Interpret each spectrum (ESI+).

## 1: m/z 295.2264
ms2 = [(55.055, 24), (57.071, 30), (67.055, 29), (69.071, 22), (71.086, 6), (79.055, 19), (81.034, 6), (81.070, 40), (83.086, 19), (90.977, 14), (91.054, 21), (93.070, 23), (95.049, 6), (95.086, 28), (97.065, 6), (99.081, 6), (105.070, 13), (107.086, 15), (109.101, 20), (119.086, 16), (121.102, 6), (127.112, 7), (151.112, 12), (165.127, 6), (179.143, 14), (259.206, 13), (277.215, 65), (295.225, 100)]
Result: Neutral losses: 2 H2O to 259.206. Fragments with one fitting formula: 151.112 C10H15O+, 121.102 C9H13+, 119.086 C9H11+, 109.101 C8H13+, 107.086 C8H11+, 105.070 C8H9+, 99.081 C6H11O+, 97.065 C6H9O+, 95.086 C7H11+, 95.049 C6H7O+, 93.070 C7H9+, 91.054 C7H7+, 83.086 C6H11+, 81.070 C6H9+, 81.034 C5H5O+, 79.055 C6H7+, 71.086 C5H11+, 69.071 C5H9+, 67.055 C5H7+, 57.071 C4H9+, 55.055 C4H7+. Possible markers: 91.054 (benzyl or tropylium). Retention 544 s.

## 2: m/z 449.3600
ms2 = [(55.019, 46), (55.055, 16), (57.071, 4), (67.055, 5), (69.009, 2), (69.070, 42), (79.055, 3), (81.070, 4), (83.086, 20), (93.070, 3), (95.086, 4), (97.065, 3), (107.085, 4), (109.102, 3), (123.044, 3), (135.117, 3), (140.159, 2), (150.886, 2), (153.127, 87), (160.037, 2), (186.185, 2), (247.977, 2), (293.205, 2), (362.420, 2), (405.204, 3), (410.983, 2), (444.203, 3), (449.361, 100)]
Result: Tentative composition C26H50NaO4+. Another ion of the same compound would help confirm this. Confidence 0.69. Retention 547 s.
Peak formulas, by exact mass: 449.361 = C26H50NaO4+ (precursor); 153.127 = C10H17O+; 107.085 = C8H11+; 95.086 = C7H11+; 83.086 = C6H11+; 81.070 = C6H9+; 69.070 = C5H9+; 67.055 = C5H7+; 57.071 = C4H9+; 55.055 = C4H7+; 55.019 = C3H3O+

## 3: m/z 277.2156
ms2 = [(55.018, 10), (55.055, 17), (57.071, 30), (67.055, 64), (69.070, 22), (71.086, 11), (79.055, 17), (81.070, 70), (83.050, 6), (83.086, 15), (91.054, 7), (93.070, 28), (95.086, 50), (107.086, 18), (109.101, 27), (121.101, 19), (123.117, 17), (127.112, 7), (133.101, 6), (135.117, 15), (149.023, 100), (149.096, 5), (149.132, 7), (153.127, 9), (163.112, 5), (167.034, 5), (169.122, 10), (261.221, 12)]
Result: Composition C18H29O2+; not identified further. Class: Fatty Acyls. Confidence 1.00. Retention 549 s.
Peak formulas, by exact mass: 169.122 = C10H17O2+ (loss of C8H12); 163.112 = C11H15O+ (loss of C7H14O); 153.127 = C10H17O+ (loss of C8H12O); 149.132 = C11H17+ (loss of C7H12O2); 149.096 = C10H13O+ (loss of C8H16O); 135.117 = C10H15+ (loss of C8H14O2); 133.101 = C10H13+ (loss of C8H16O2); 127.112 = C8H15O+ (loss of C10H14O); 123.117 = C9H15+ (loss of C9H14O2); 121.101 = C9H13+ (loss of C9H16O2); 109.101 = C8H13+ (loss of C10H16O2); 107.086 = C8H11+ (loss of C10H18O2); 95.086 = C7H11+ (loss of C11H18O2); 93.070 = C7H9+ (loss of C11H20O2); 91.054 = C7H7+ (loss of C11H22O2); 83.086 = C6H11+ (loss of C12H18O2); 83.050 = C5H7O+ (loss of C13H22O); 81.070 = C6H9+ (loss of C12H20O2); 79.055 = C6H7+ (loss of C12H22O2); 71.086 = C5H11+; 69.070 = C5H9+; 67.055 = C5H7+; 57.071 = C4H9+; 55.055 = C4H7+; 55.018 = C3H3O+

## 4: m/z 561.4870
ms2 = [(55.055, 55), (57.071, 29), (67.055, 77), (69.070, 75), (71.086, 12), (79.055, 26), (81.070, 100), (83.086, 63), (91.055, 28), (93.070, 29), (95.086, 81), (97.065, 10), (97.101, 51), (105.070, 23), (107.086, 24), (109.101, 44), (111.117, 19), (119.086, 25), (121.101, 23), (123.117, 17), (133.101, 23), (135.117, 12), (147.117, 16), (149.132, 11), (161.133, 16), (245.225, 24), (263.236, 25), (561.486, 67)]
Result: Tentative composition C36H65O4+. A better scan would help confirm this. Confidence 0.77. Retention 551 s.
Peak formulas, by exact mass: 561.486 = C36H65O4+ (precursor); 161.133 = C12H17+; 149.132 = C11H17+; 147.117 = C11H15+; 135.117 = C10H15+; 133.101 = C10H13+; 123.117 = C9H15+; 121.101 = C9H13+; 119.086 = C9H11+; 111.117 = C8H15+; 109.101 = C8H13+; 107.086 = C8H11+; 105.070 = C8H9+; 97.101 = C7H13+; 97.065 = C6H9O+; 95.086 = C7H11+; 93.070 = C7H9+; 91.055 = C7H7+; 83.086 = C6H11+; 81.070 = C6H9+; 79.055 = C6H7+; 71.086 = C5H11+; 69.070 = C5H9+; 67.055 = C5H7+; 57.071 = C4H9+; 55.055 = C4H7+

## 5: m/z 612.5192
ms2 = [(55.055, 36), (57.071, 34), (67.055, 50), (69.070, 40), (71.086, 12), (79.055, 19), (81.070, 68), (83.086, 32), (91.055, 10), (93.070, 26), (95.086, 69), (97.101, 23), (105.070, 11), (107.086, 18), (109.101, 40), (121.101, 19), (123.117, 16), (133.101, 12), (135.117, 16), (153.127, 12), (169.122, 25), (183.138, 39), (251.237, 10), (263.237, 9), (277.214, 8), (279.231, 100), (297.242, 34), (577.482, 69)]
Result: Tentative composition C36H70NO6+. Confidence 0.76. Retention 552 s.
Peak formulas, by exact mass: 577.482 = C36H65O5+ (loss of H2O + NH3); 297.242 = C18H33O3+; 263.237 = C18H31O+; 251.237 = C17H31O+; 183.138 = C11H19O2+; 169.122 = C10H17O2+; 153.127 = C10H17O+; 135.117 = C10H15+; 133.101 = C10H13+; 123.117 = C9H15+; 121.101 = C9H13+; 109.101 = C8H13+; 107.086 = C8H11+; 105.070 = C8H9+; 97.101 = C7H13+; 95.086 = C7H11+; 93.070 = C7H9+; 91.055 = C7H7+; 83.086 = C6H11+; 81.070 = C6H9+; 79.055 = C6H7+; 71.086 = C5H11+; 69.070 = C5H9+; 67.055 = C5H7+; 57.071 = C4H9+; 55.055 = C4H7+

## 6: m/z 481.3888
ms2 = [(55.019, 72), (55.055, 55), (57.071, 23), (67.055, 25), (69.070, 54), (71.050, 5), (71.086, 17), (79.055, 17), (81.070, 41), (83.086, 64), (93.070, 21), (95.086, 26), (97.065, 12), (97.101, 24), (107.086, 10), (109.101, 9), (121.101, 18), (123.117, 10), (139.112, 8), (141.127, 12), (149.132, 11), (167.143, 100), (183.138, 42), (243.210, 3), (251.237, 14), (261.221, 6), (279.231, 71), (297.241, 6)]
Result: Tentative composition C29H53O5+. Confidence 0.53. Retention 552 s.
Peak formulas, by exact mass: 261.221 = C18H29O+; 251.237 = C17H31O+; 183.138 = C11H19O2+; 167.143 = C11H19O+; 149.132 = C11H17+; 141.127 = C9H17O+; 139.112 = C9H15O+; 123.117 = C9H15+; 121.101 = C9H13+; 109.101 = C8H13+; 107.086 = C8H11+; 97.101 = C7H13+; 97.065 = C6H9O+; 95.086 = C7H11+; 93.070 = C7H9+; 83.086 = C6H11+; 81.070 = C6H9+; 79.055 = C6H7+; 71.086 = C5H11+; 71.050 = C4H7O+; 69.070 = C5H9+; 67.055 = C5H7+; 57.071 = C4H9+; 55.055 = C4H7+; 55.019 = C3H3O+

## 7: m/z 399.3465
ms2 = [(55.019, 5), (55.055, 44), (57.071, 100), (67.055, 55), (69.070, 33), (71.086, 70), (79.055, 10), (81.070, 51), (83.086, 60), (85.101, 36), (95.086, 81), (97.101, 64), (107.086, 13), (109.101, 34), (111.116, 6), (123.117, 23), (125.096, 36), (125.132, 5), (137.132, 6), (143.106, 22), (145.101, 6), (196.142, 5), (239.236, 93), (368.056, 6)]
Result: Tentatively 3-hexadecanoyloxyoctanoic acid, CCCCCCCCCCCCCCCC(=O)OC(CCCCC)CC(=O)O or a related isomer (C24H46O4, [M+H]+). Class: Fatty Acyls. Confidence 0.58. Retention 553 s.
Peak formulas, by exact mass: 145.101 = C11H13+; 143.106 = C8H15O2+; 137.132 = C10H17+; 125.132 = C9H17+; 125.096 = C8H13O+; 123.117 = C9H15+; 109.101 = C8H13+; 107.086 = C8H11+; 97.101 = C7H13+; 95.086 = C7H11+; 85.101 = C6H13+; 83.086 = C6H11+; 81.070 = C6H9+; 79.055 = C6H7+; 71.086 = C5H11+; 69.070 = C5H9+; 67.055 = C5H7+; 57.071 = C4H9+; 55.055 = C4H7+; 55.019 = C3H3O+
Ranked candidates for C24H46O4 [M+H]+: 3-hexadecanoyloxyoctanoic acid, CCCCCCCCCCCCCCCC(=O)OC(CCCCC)CC(=O)O, p=0.27; Dilauroyl peroxide, CCCCCCCCCCCC(=O)OOC(=O)CCCCCCCCCCC, p=0.16; [2-hydroxy-2-(hydroxymethyl)pent-4-enyl] octadecanoate, C=CCC(O)(CO)COC(=O)CCCCCCCCCCCCCCCCC, p=0.03; none of these, p=0.54

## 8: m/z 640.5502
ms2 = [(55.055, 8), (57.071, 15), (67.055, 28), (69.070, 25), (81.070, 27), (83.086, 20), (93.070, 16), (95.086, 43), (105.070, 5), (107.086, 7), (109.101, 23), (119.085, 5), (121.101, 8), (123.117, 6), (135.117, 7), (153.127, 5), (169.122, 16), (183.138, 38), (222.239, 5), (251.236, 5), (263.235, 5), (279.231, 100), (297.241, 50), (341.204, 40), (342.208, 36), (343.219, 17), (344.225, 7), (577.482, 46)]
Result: Tentative composition C38H74NO6+. Confidence 0.55. Retention 555 s.
Peak formulas, by exact mass: 577.482 = C36H65O5+ (loss of C2H9NO); 183.138 = C11H19O2+; 169.122 = C10H17O2+; 153.127 = C10H17O+; 135.117 = C10H15+; 123.117 = C9H15+; 121.101 = C9H13+; 119.085 = C9H11+; 109.101 = C8H13+; 107.086 = C8H11+; 105.070 = C8H9+; 95.086 = C7H11+; 93.070 = C7H9+; 83.086 = C6H11+; 81.070 = C6H9+; 69.070 = C5H9+; 67.055 = C5H7+; 57.071 = C4H9+; 55.055 = C4H7+

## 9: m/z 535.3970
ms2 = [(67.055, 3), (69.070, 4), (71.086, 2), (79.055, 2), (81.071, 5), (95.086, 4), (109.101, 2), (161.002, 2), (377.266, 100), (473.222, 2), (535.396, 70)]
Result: Tentative composition C30H56NaO6+. Confidence 0.71. Retention 555 s.
Peak formulas, by exact mass: 535.396 = C30H56NaO6+ (precursor); 377.266 = C21H38NaO4+ (loss of C9H18O2); 81.071 = C6H9+

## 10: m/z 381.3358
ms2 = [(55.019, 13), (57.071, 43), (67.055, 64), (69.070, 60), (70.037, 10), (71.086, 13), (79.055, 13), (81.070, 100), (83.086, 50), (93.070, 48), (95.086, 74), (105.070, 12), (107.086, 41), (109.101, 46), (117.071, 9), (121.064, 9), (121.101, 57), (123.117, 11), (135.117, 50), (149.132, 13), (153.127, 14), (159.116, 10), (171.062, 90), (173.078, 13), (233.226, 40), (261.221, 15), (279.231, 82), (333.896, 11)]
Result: Tentative composition C24H45O3+. Confidence 0.84. Retention 558 s.
Peak formulas, by exact mass: 233.226 = C17H29+ (loss of C7H16O3); 159.116 = C12H15+; 153.127 = C10H17O+; 149.132 = C11H17+; 135.117 = C10H15+; 123.117 = C9H15+; 121.101 = C9H13+; 121.064 = C8H9O+; 117.071 = C9H9+; 109.101 = C8H13+; 107.086 = C8H11+; 105.070 = C8H9+; 95.086 = C7H11+; 93.070 = C7H9+; 83.086 = C6H11+; 81.070 = C6H9+; 79.055 = C6H7+; 71.086 = C5H11+; 69.070 = C5H9+; 67.055 = C5H7+; 57.071 = C4H9+; 55.019 = C3H3O+

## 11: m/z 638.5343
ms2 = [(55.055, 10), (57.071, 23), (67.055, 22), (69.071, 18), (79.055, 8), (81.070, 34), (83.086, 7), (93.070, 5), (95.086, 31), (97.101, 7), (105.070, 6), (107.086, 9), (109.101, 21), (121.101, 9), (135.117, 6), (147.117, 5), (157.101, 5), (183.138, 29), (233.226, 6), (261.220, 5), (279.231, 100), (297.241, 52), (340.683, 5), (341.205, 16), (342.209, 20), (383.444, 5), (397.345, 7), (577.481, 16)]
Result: Tentative composition C38H72NO6+. Retention 559 s.

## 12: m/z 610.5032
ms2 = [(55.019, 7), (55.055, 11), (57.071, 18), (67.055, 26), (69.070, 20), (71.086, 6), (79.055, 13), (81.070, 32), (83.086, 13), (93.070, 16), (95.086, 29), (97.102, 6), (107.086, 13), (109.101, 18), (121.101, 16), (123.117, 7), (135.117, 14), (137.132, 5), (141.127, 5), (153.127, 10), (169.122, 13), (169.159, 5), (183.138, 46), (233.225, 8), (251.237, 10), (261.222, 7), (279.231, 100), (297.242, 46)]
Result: Tentative composition C36H68NO6+. Confidence 0.69. Retention 559 s.
Peak formulas, by exact mass: 261.222 = C18H29O+; 251.237 = C17H31O+; 183.138 = C11H19O2+; 169.159 = C11H21O+; 169.122 = C10H17O2+; 153.127 = C10H17O+; 141.127 = C9H17O+; 137.132 = C10H17+; 135.117 = C10H15+; 123.117 = C9H15+; 121.101 = C9H13+; 109.101 = C8H13+; 107.086 = C8H11+; 97.102 = C7H13+; 95.086 = C7H11+; 93.070 = C7H9+; 83.086 = C6H11+; 81.070 = C6H9+; 79.055 = C6H7+; 71.086 = C5H11+; 69.070 = C5H9+; 67.055 = C5H7+; 57.071 = C4H9+; 55.055 = C4H7+; 55.019 = C3H3O+

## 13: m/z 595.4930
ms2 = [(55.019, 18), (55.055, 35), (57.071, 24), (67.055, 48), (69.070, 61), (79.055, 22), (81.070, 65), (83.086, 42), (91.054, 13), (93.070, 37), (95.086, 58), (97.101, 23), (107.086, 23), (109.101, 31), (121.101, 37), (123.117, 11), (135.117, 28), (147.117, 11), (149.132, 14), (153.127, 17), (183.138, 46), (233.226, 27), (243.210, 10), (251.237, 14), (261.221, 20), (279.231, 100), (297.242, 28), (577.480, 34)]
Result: Tentative composition C36H67O6+. Confidence 0.61. Retention 560 s.
Peak formulas, by exact mass: 261.221 = C18H29O+; 251.237 = C17H31O+; 233.226 = C17H29+; 183.138 = C11H19O2+; 153.127 = C10H17O+; 149.132 = C11H17+; 147.117 = C11H15+; 135.117 = C10H15+; 123.117 = C9H15+; 121.101 = C9H13+; 109.101 = C8H13+; 107.086 = C8H11+; 97.101 = C7H13+; 95.086 = C7H11+; 93.070 = C7H9+; 91.054 = C7H7+; 83.086 = C6H11+; 81.070 = C6H9+; 79.055 = C6H7+; 69.070 = C5H9+; 67.055 = C5H7+; 57.071 = C4H9+; 55.055 = C4H7+; 55.019 = C3H3O+

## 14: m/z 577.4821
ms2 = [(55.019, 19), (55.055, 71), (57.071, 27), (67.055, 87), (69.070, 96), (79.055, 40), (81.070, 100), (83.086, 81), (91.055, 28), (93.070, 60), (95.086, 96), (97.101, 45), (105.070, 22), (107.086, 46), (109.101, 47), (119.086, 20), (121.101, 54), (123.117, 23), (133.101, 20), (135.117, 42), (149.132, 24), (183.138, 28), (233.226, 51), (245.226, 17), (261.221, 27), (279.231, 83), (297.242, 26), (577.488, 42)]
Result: Tentative composition C36H65O5+. This spectrum alone may not be enough to confirm it. Confidence 0.67. Retention 561 s.
Peak formulas, by exact mass: 577.488 = C36H65O5+ (precursor); 297.242 = C18H33O3+; 233.226 = C17H29+; 183.138 = C11H19O2+; 149.132 = C11H17+; 135.117 = C10H15+; 133.101 = C10H13+; 123.117 = C9H15+; 121.101 = C9H13+; 119.086 = C9H11+; 109.101 = C8H13+; 107.086 = C8H11+; 105.070 = C8H9+; 97.101 = C7H13+; 95.086 = C7H11+; 93.070 = C7H9+; 91.055 = C7H7+; 83.086 = C6H11+; 81.070 = C6H9+; 79.055 = C6H7+; 69.070 = C5H9+; 67.055 = C5H7+; 57.071 = C4H9+; 55.055 = C4H7+; 55.019 = C3H3O+

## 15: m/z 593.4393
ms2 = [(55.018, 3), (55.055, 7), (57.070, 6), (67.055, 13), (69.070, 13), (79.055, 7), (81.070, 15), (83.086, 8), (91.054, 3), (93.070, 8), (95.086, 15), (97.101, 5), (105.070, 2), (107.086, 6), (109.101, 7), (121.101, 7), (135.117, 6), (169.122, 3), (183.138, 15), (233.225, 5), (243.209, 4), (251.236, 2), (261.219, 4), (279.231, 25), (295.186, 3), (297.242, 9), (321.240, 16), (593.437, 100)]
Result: Fragments with one fitting formula: 135.117 C10H15+, 121.101 C9H13+, 109.101 C8H13+, 107.086 C8H11+, 105.070 C8H9+, 97.101 C7H13+, 95.086 C7H11+, 93.070 C7H9+, 91.054 C7H7+, 83.086 C6H11+, 81.070 C6H9+, 79.055 C6H7+, 69.070 C5H9+, 67.055 C5H7+, 57.070 C4H9+, 55.055 C4H7+, 55.018 C3H3O+. Retention 562 s.

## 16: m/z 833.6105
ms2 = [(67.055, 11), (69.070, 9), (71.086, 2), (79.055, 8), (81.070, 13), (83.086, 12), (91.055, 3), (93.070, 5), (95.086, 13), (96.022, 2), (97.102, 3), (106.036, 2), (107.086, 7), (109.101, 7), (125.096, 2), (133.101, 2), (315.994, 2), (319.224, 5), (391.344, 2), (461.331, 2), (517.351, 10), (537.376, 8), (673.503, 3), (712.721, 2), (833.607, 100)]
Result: Fragments with one fitting formula: 133.101 C10H13+, 125.096 C8H13O+, 109.101 C8H13+, 107.086 C8H11+, 97.102 C7H13+, 95.086 C7H11+, 93.070 C7H9+, 91.055 C7H7+, 83.086 C6H11+, 81.070 C6H9+, 79.055 C6H7+, 69.070 C5H9+, 67.055 C5H7+. Possible markers: 91.055 (benzyl or tropylium). Retention 563 s.

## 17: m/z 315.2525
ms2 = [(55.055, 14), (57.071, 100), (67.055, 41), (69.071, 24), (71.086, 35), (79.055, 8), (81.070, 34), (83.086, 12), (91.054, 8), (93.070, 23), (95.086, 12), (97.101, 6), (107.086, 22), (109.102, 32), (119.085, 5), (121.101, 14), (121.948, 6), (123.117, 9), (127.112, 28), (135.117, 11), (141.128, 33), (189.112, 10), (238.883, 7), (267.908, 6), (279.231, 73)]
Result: A weak lead: FA 18:1;O2, C18H34O4, [M+H]+. Confidence 0.57. Retention 564 s.
Peak formulas, by exact mass: 189.112 = C9H17O4+ (loss of C9H18); 141.128 = C9H17O+ (loss of C9H18O3); 135.117 = C10H15+ (loss of C8H20O4); 127.112 = C8H15O+ (loss of C10H20O3); 123.117 = C9H15+ (loss of C9H20O4); 121.101 = C9H13+ (loss of C9H22O4); 119.085 = C9H11+ (loss of C9H24O4); 109.102 = C8H13+; 107.086 = C8H11+; 97.101 = C7H13+; 95.086 = C7H11+; 93.070 = C7H9+; 91.054 = C7H7+; 83.086 = C6H11+; 81.070 = C6H9+; 79.055 = C6H7+; 71.086 = C5H11+; 69.071 = C5H9+; 67.055 = C5H7+; 57.071 = C4H9+; 55.055 = C4H7+

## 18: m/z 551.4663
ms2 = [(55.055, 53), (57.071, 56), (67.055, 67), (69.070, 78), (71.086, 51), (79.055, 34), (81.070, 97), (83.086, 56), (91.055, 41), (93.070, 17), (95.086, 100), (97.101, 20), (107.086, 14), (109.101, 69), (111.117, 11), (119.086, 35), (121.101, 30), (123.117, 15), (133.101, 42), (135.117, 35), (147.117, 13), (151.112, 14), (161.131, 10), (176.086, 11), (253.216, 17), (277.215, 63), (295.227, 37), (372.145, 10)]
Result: Tentative composition C34H63O5+. Retention 565 s.
Peak formulas, by exact mass: 295.227 = C18H31O3+; 253.216 = C16H29O2+; 151.112 = C10H15O+; 147.117 = C11H15+; 135.117 = C10H15+; 133.101 = C10H13+; 123.117 = C9H15+; 121.101 = C9H13+; 119.086 = C9H11+; 111.117 = C8H15+; 109.101 = C8H13+; 107.086 = C8H11+; 97.101 = C7H13+; 95.086 = C7H11+; 93.070 = C7H9+; 91.055 = C7H7+; 83.086 = C6H11+; 81.070 = C6H9+; 79.055 = C6H7+; 71.086 = C5H11+; 69.070 = C5H9+; 67.055 = C5H7+; 57.071 = C4H9+; 55.055 = C4H7+

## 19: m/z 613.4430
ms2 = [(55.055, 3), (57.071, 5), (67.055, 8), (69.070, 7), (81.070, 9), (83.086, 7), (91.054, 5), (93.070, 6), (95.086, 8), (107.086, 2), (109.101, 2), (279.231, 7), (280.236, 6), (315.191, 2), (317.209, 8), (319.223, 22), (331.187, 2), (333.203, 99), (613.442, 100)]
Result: Fragments with one fitting formula: 95.086 C7H11+, 93.070 C7H9+, 83.086 C6H11+, 81.070 C6H9+, 69.070 C5H9+, 67.055 C5H7+. Candidate ion formulas, none certain: C33H61N2O8+ 0.09. Retention 566 s.

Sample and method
MS platform: Q Exactive Plus
This injection: state: CA; material: backyard soil; setting: city: Ladera Ranch; method: C18 reverse phase, positive mode, Q Exactive Plus; extract: methanol/dichloromethane/ethyl acetate/acetonitrile 1:1:1:1
Title: Universtiy of Oklahoma USA soils 2019
Keywords: soil, citizen science
